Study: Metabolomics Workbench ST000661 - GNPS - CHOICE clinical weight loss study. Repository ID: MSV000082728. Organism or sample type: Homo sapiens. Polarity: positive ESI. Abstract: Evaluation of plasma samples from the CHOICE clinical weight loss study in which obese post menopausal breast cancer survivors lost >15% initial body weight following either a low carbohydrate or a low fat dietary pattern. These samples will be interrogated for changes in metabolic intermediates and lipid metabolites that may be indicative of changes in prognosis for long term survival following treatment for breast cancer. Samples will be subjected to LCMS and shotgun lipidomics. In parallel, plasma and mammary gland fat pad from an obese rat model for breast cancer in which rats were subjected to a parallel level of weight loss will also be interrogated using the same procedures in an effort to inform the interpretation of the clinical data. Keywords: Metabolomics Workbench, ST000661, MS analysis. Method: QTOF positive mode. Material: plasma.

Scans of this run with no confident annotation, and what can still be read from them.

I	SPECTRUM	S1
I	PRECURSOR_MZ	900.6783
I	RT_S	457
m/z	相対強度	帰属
86.1010	0.02
184.0743	0.18	C5H15NO4P+
237.0860	0.01
829.6904	0.01
874.6885	0.06
900.6837	1.00	C54H95NO7P+ (precursor)
C54H95NO7P+; most likely C54H94NO7P as [M+H]+. No structure assigned. This scan alone may not settle the call.

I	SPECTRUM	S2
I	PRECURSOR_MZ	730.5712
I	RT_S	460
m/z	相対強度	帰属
294.3204	0.03
307.3010	0.02
339.2885	0.61	C21H39O3+
392.2931	0.29	C20H43NO4P+
462.2995	0.03	C23H45NO6P+
589.5518	0.11
589.5789	0.03
712.5576	0.04
728.2704	0.02
730.5730	1.00	C41H81NO7P+ (precursor)
A weak lead: PE O-36:2, C41H80NO7P, [M+H]+.

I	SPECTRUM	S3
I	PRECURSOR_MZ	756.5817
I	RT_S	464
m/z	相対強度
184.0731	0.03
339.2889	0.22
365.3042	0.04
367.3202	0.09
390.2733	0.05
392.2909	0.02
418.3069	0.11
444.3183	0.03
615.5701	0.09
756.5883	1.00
Ion formula probably C43H81NO7P+. The selected precursor is its M+2 isotope peak.

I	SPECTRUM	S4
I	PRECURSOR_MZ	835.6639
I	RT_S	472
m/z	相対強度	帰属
652.5980	0.13
776.5903	0.23	C44H84NNaO6P+ loss of C3H9N
833.0182	0.01
835.6641	1.00	C47H93N2NaO6P+ (precursor)
Likely the lipid SM 42:2;O2 (C47H93N2O6P, [M+Na]+).

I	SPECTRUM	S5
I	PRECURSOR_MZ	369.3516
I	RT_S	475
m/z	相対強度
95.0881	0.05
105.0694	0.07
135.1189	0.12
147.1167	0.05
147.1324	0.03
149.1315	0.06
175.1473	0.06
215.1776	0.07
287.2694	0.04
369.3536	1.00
Ion formula probably C27H45+.

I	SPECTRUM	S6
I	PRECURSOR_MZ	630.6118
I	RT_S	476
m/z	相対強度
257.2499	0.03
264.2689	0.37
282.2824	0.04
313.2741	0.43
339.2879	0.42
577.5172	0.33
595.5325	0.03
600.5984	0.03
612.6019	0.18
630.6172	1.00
Neutral losses: H2O to 612.6019. No formula scored well. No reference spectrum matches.

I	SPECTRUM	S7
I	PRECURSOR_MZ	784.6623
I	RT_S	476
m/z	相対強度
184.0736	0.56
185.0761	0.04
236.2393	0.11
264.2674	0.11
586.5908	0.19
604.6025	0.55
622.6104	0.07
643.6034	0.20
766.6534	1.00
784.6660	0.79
Neutral losses: H2O to 766.6534, C6H12O6 to 604.6025. No formula scored well. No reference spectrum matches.

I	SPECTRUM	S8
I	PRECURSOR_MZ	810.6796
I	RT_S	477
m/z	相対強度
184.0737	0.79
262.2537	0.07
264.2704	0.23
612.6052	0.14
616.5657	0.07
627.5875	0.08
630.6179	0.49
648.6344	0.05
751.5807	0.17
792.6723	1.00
Neutral losses: H2O to 792.6723, C6H12O6 to 630.6179. No formula scored well. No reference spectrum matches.

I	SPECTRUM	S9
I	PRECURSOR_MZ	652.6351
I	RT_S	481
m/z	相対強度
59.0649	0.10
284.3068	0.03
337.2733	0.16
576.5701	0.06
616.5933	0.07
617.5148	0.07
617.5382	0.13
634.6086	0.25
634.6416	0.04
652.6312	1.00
Reads as inorganic or metal-containing ion.

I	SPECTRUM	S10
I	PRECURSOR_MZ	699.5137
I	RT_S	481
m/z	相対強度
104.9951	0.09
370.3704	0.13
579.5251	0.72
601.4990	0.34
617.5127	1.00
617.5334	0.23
Reads as inorganic or metal-containing ion.

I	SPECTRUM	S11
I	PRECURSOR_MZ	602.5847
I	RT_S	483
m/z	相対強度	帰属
224.2417	0.01
236.2368	0.14	C16H30N+
250.2545	0.03	C17H32N+
254.2474	0.02	C16H32NO+
262.2535	0.27	C18H32N+
264.2692	0.07	C18H34N+
280.2638	0.04	C18H34NO+
572.5783	0.02	C39H74NO+ loss of CH2O
584.5723	0.09
602.5858	1.00	C40H76NO2+ (precursor)
A weak lead: Cer 40:2;O2, C40H77NO3, [M+H-H2O]+.

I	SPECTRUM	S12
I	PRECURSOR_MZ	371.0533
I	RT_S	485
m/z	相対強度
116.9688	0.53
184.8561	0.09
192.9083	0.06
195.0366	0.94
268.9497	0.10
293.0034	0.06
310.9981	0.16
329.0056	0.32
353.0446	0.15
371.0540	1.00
Reads as metal adduct ion.

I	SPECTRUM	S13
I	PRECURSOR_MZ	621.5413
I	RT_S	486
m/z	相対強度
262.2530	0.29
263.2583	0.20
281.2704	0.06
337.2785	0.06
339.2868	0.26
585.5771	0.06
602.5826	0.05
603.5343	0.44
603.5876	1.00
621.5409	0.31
Ion formula probably C39H73O5+. Much of the strong signal is not assigned to this ion.

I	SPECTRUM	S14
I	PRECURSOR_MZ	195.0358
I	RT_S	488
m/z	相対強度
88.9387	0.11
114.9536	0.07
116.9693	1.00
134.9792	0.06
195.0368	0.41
Reads as inorganic or metal-containing ion.

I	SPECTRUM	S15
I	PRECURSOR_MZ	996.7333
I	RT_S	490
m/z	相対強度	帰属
184.0734	0.14
304.0220	0.08
801.6829	0.10	C47H93O9+
802.6706	0.80
833.5556	0.19
838.7020	0.09	C46H96NO11+
877.5893	0.04
935.6398	0.13
936.6533	1.00
996.7339	0.62	C54H103NNaO13+ (precursor)
Likely the lipid Hex2Cer 42:1;O2 (C54H103NO13, [M+Na]+). This ion alone may not settle the call.
